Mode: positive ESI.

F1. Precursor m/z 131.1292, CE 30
118.1566: 142 | 114.1032: 187 <C5H12N3+ (NH3 lost)> | 100.9611: 131 | 85.0476: 163 | 72.0809: 1000 <C4H10N+ (CH5N3 lost)> | 60.0557: 245
-> [M+H]+ of C5H14N4; best candidate, uncertain: Agmatine, N=C(N)NCCCCN. Likely class: Organonitrogen compounds. Confidence 0.68. Observed at 11.9 min.
Chance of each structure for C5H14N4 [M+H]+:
Agmatine, N=C(N)NCCCCN: 0.68
not listed: 0.32

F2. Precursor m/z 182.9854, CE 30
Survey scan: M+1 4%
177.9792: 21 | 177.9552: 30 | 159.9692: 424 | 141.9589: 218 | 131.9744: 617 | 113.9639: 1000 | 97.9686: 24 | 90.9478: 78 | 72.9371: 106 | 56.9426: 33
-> Likely inorganic or metal-containing ion. Confidence 0.80. Observed at 11.9 min.

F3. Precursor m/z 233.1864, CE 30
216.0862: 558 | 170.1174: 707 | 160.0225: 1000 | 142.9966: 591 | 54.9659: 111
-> Tentative composition C11H25N2O3+. Some main peaks are unassigned, so the spectrum may be mixed. The spectrum may be mixed. Observed at 11.9 min.

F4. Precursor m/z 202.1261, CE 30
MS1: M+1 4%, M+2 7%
202.1263: 1000 <C10H20NOS+ precursor> | 191.9713: 19 | 149.9612: 32 | 148.0184: 71 | 145.9663: 22 | 138.1280: 353 <C9H16N+ (CH4OS lost)> | 130.0087: 25 | 121.1014: 95 <C9H13+ (CH7NOS lost)> | 96.0807: 27 <C6H10N+> | 95.0856: 22 <C7H11+> | 93.0698: 170 <C7H9+> | 90.9479: 30 | 89.9401: 18 | 82.0652: 28 <C5H8N+> | 81.0698: 22 <C6H9+> | 79.0540: 29 <C6H7+> | 65.0057: 36 <CH5OS+> | 58.0657: 19 <C3H8N+>
-> [M+H]+ of C10H19NOS, probably 9-methanesulfinylnonanenitrile, C[S+]([O-])CCCCCCCCC#N. Likely class: Sulfoxides. Confidence 0.82. Observed at 11.9 min.
Chance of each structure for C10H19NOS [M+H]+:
9-methanesulfinylnonanenitrile, C[S+]([O-])CCCCCCCCC#N: 0.82
not listed: 0.18

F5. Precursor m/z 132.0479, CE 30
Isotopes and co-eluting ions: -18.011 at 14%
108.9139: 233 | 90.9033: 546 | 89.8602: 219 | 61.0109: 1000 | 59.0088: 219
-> Composition C5H10NOS+; not identified further. This scan alone may not settle the call. Some main peaks are unassigned, so the spectrum may be mixed. Observed at 11.9 min.

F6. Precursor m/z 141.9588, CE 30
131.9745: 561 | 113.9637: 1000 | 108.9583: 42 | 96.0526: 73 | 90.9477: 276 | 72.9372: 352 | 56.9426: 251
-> Likely inorganic or metal-containing ion. Confidence 0.80. Observed at 11.9 min.

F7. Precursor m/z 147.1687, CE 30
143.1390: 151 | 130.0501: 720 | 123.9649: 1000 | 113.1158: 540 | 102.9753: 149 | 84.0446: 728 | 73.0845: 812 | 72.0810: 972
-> Composition C7H20N3+; not identified further. The selected precursor is its M+1 isotope peak. The spectrum may be mixed. Observed at 11.9 min.

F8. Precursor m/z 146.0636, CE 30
146.0635: 209 <C6H12NOS+ precursor> | 129.1390: 114 | 112.1123: 253 | 107.0034: 26 | 101.0421: 136 <C5H9S+ (CH3NO lost)> | 98.0602: 112 <C5H8NO+ (CH4S lost)> | 87.0265: 134 <C4H7S+ (C2H5NO lost)> | 82.0654: 127 <C5H8N+ (CH4OS lost)> | 81.0341: 31 | 75.0921: 47 | 72.0809: 1000 <C4H10N+ (C2H2OS lost)> | 69.0294: 24 | 65.0057: 39 | 61.0111: 117 <C2H5S+ (C4H7NO lost)> | 58.0657: 44 <C3H8N+ (C3H4OS lost)> | 55.0547: 125 <C4H7+ (C2H5NOS lost)>
-> Ion C6H12NOS+, likely [M+H]+ of C6H11NOS; structure open. Likely class: Sulfoxides. Confidence 0.81. The spectrum may be mixed. Observed at 12.0 min.
Chance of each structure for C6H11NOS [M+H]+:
5-methylsulfinylpentyl nitrile, C[S+]([O-])CCCCC#N: 0.53
not listed: 0.47

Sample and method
Sample origin: Arabidopsis thaliana
Mass spectrometer: Thermo Q Exactive HF hybrid Orbitrap
Material: plant tissue
Method: HILIC amide, positive mode
Title: Arabidopsis Nit1 knockout metabolomics
Accession: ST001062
